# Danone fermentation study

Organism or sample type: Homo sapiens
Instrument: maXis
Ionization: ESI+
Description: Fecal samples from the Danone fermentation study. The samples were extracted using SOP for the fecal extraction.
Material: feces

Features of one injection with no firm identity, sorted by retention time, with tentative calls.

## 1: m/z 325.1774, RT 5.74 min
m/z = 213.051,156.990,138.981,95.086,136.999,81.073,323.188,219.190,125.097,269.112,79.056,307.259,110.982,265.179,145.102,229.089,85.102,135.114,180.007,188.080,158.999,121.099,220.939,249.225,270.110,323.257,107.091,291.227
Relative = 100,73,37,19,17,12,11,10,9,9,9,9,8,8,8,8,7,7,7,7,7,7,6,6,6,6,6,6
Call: Ion C14H30O6P+, likely [M+H]+ of C14H29O6P; structure open. A better scan would help confirm this.
Peak formulas, by exact mass: 85.102: C6H13+; 95.086: C7H11+; 136.999: C3H6O4P+; 156.990: C2H6O6P+; 213.051: C6H14O6P+

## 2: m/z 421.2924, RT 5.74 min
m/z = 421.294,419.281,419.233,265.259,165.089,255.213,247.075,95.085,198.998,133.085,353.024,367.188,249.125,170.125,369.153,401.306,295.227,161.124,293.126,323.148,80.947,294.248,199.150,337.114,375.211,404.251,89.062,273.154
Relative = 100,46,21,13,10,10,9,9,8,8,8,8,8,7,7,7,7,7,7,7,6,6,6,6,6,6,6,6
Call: Tentative composition C25H41O5+. A better scan would help confirm this.

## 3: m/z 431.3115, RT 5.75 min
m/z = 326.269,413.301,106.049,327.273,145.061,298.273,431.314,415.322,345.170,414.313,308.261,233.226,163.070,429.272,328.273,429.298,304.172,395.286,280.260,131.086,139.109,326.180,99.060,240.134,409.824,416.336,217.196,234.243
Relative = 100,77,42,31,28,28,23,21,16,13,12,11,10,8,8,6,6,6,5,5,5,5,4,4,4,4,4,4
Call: Tentative composition C22H43N2O6+. A better scan would help confirm this.
Peak formulas, by exact mass: 106.049: C3H8NO3+; 131.086: C10H11+; 145.061: C5H9N2O3+; 233.226: C17H29+; 298.273: C18H36NO2+; 326.269: C19H36NO3+; 413.301: C22H41N2O5+; 431.314: C22H43N2O6+ precursor

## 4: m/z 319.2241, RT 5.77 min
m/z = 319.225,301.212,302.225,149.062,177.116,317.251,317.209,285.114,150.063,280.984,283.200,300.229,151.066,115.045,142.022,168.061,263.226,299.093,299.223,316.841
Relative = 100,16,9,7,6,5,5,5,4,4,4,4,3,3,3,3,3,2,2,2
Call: Tentatively the lipid FA 18:2;O (C18H32O3, [M+Na]+).

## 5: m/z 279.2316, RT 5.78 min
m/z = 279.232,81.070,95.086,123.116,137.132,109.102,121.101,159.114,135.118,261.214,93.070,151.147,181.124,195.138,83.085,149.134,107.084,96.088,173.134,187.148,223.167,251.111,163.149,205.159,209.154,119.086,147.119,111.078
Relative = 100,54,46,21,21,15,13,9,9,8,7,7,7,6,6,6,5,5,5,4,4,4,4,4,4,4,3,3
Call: The ion is C18H31O2+. Class: Fatty Acyls.
Peak formulas, by exact mass: 81.070: C6H9+; 83.085: C6H11+; 93.070: C7H9+; 95.086: C7H11+; 107.084: C8H11+; 121.101: C9H13+; 123.116: C9H15+; 137.132: C10H17+; 151.147: C11H19+; 163.149: C12H19+; 195.138: C12H19O2+; 205.159: C14H21O+; 209.154: C13H21O2+; 279.232: C18H31O2+ precursor

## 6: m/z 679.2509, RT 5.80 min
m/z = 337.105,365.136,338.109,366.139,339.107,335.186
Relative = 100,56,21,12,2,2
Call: Formula candidates: C38H40NaO10+ (score 0.12, explains 90%).

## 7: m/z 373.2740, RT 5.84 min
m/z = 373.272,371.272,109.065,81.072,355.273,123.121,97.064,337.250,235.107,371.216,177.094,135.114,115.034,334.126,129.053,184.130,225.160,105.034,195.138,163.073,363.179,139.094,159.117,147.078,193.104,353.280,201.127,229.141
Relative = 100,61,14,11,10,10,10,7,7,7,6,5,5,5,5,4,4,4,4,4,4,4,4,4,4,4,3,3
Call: The ion is C24H37O3+. A better scan would help confirm this.

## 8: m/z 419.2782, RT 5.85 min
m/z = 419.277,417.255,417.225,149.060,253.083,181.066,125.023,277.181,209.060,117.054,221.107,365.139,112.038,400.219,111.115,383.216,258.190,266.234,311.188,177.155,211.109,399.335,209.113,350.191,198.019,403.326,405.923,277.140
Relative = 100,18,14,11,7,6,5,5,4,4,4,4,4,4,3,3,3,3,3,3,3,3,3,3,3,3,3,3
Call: Tentative composition C25H39O5+. A better scan would help confirm this.

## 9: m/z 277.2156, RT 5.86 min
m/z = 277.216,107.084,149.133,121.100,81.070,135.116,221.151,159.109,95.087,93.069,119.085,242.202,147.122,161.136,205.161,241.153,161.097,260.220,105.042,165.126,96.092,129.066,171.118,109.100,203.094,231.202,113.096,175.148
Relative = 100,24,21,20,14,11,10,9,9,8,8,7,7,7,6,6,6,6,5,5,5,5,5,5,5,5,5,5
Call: The ion is C18H29O2+.

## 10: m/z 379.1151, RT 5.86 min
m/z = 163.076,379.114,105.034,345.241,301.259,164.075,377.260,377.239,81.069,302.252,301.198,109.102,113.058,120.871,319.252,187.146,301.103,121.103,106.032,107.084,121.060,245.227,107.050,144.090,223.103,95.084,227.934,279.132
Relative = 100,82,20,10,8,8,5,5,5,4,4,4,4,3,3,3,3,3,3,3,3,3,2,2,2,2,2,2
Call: Tentative composition C20H20NaO6+.
Peak formulas, by exact mass: 81.069: C6H9+; 105.034: C7H5O+; 163.076: C10H11O2+; 379.114: C20H20NaO6+ precursor

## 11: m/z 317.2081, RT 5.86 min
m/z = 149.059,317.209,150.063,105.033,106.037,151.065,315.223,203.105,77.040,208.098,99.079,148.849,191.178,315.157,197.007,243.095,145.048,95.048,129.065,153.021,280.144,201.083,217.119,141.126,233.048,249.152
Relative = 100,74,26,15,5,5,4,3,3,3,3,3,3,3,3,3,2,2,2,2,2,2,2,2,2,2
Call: Tentative composition C18H30NaO3+. A better scan would help confirm this.
Peak formulas, by exact mass: 105.033: C7H5O+; 149.059: C9H9O2+; 317.209: C18H30NaO3+ precursor

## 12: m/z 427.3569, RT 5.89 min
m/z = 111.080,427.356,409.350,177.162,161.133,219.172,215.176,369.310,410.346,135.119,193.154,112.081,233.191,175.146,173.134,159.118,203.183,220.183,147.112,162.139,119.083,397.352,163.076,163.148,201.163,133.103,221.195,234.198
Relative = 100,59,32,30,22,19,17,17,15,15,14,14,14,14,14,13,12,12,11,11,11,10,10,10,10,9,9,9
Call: The ion is C29H47O2+. A better scan would help confirm this.

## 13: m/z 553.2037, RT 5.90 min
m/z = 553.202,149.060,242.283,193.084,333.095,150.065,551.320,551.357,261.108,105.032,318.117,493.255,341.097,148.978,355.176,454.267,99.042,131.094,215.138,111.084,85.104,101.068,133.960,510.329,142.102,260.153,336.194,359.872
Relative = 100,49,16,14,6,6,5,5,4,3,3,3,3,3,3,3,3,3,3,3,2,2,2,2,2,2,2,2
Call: Tentative composition C28H34NaO10+.
Peak formulas, by exact mass: 99.042: C3H8NaO2+; 105.032: C5H6NaO+; 149.060: C9H9O2+; 193.084: C9H14NaO3+; 261.108: C13H18NaO4+; 355.176: C18H27O7+; 553.202: C28H34NaO10+ precursor
Structure candidates for C28H34O10 [M+Na]+, most likely first: bis[2-(2-benzoyloxyethoxy)ethyl] hexanedioate, O=C(CCCCC(=O)OCCOCCOC(=O)c1ccccc1)OCCOCCOC(=O)c1ccccc1: 0.39; none of these: 0.61

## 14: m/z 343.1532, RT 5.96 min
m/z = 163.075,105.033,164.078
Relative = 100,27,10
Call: [M+H]+ of C20H22O5; probably Di(propylene glycol) dibenzoate, CC(COCC(C)OC(=O)c1ccccc1)OC(=O)c1ccccc1 or a near isomer. Class: Benzene and substituted derivatives.
Peak formulas, by exact mass: 105.033: C7H5O+; 163.075: C10H11O2+
Structure candidates for C20H22O5 [M+H]+, most likely first: Di(propylene glycol) dibenzoate, CC(COCC(C)OC(=O)c1ccccc1)OC(=O)c1ccccc1: 0.34; 2-(2-benzoyloxypropoxy)propyl benzoate, CC(COC(=O)c1ccccc1)OCC(C)OC(=O)c1ccccc1: 0.11; 3-(3-benzoyloxypropoxy)propyl benzoate, O=C(OCCCOCCCOC(=O)c1ccccc1)c1ccccc1: 0.10; 2-(1-benzoyloxypropan-2-yloxy)propyl benzoate, CC(COC(=O)c1ccccc1)OC(C)COC(=O)c1ccccc1: 0.09; none of these: 0.36

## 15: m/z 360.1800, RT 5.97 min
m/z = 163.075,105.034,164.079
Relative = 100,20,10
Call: [M+NH4]+ of C20H22O5; best candidate, uncertain: Di(propylene glycol) dibenzoate, CC(COCC(C)OC(=O)c1ccccc1)OC(=O)c1ccccc1. Class: Benzene and substituted derivatives.
Peak formulas, by exact mass: 105.034: C7H5O+; 163.075: C10H11O2+
Structure candidates for C20H22O5 [M+NH4]+, most likely first: Di(propylene glycol) dibenzoate, CC(COCC(C)OC(=O)c1ccccc1)OC(=O)c1ccccc1: 0.51; 2-(2-benzoyloxypropoxy)propyl benzoate, CC(COC(=O)c1ccccc1)OCC(C)OC(=O)c1ccccc1: 0.14; 2-(1-benzoyloxypropan-2-yloxy)propyl benzoate, CC(COC(=O)c1ccccc1)OC(C)COC(=O)c1ccccc1: 0.06; 3-(3-benzoyloxypropoxy)propyl benzoate, O=C(OCCCOCCCOC(=O)c1ccccc1)c1ccccc1: 0.04; none of these: 0.25

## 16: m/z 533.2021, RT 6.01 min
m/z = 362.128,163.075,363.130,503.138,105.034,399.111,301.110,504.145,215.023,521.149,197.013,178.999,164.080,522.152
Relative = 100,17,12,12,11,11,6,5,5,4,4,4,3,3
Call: Tentative composition C26H26FN8O4+. This spectrum alone may not be enough to confirm it.
Peak formulas, by exact mass: 163.075: C10H11O2+; 301.110: C15H14FN4O2+
Structure candidates for C26H25FN8O4 [M+H]+, most likely first: C#CCN(Cc1cc2c(=O)[nH]c(C)nc2cc1C)c1ccc(C(=O)NC(CCc2nn[nH]n2)C(=O)O)c(F)c1: 0.36; none of these: 0.64

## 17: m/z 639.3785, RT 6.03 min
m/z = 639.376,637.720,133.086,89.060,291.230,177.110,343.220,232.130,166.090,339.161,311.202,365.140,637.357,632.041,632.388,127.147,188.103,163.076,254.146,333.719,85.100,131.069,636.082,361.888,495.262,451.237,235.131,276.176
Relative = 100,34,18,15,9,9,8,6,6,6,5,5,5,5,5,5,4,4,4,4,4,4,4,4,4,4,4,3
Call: Small ions: 133.086 C6H13O3+, 127.147 C9H19+, 89.060 C4H9O2+. Often a marker: 133.086 (polyethylene glycol unit), 89.060 (polyethylene glycol unit); isomers are possible.

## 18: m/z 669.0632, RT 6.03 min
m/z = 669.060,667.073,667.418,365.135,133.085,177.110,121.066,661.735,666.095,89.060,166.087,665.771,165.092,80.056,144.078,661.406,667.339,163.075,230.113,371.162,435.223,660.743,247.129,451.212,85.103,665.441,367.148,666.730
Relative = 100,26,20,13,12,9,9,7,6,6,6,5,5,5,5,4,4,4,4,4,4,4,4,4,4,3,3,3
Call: Small ions: 166.087 C9H12NO2+, 89.060 C4H9O2+. Often a marker: 89.060 (polyethylene glycol unit); isomers are possible.

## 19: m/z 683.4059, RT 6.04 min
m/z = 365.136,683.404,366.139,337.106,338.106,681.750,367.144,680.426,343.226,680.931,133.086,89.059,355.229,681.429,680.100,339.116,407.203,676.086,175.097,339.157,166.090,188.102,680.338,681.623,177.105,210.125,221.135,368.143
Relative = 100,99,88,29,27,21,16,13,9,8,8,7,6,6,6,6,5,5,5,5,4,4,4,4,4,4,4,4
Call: Small ions: 133.086 C6H13O3+, 89.059 C4H9O2+.
